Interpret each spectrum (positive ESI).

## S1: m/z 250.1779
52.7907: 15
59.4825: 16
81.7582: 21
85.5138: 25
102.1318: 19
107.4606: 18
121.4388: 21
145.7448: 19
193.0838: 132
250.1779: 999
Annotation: Ion formula C13H25NNaO2+; adduct and structure open. Another ion of the same compound would help confirm this. Retention 617 s.

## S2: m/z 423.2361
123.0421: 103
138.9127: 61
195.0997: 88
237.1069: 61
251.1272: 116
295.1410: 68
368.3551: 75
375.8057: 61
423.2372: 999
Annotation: Ion formula C21H36NaO7+; adduct and structure open. This scan alone may not settle the call. Retention 623 s.

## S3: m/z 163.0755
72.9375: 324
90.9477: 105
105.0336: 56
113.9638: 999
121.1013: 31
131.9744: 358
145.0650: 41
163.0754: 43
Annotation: Tentative composition C10H11O2+. Some main peaks are unassigned, so the spectrum may be mixed. Retention 617 s.

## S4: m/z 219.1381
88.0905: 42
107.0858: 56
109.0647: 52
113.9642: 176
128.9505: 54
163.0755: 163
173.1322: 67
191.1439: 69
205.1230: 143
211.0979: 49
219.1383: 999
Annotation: Ion formula C14H19O2+; adduct and structure open. Retention 623 s.
Annotated peaks: 107.0858 = C8H11+ | 109.0647 = C7H9O+ | 163.0755 = C10H11O2+ (C4H8 lost) | 173.1322 = C13H17+ (CH2O2 lost) | 191.1439 = C13H19O+ (CO lost) | 205.1230 = C13H17O2+ (CH2 lost) | 219.1383 = C14H19O2+ precursor

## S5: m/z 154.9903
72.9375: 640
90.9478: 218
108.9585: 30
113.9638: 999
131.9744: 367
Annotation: Likely inorganic or metal-containing ion. Retention 614 s.

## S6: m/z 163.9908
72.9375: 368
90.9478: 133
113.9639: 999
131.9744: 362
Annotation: Likely inorganic or metal-containing ion. Retention 618 s.

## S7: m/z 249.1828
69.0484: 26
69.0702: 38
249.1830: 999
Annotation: Tentative composition C14H26NaO2+. Possibly formed in the source. Retention 627 s.
Annotated peaks: 69.0702 = C5H9+ | 249.1830 = C14H26NaO2+ precursor

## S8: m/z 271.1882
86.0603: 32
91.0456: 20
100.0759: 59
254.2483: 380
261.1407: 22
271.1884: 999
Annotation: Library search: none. No confident formula. Retention 621 s.

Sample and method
MS platform: Q Exactive
This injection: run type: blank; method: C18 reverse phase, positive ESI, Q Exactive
Data set: SD Zoo - Rhino fecal samples 2019
Repository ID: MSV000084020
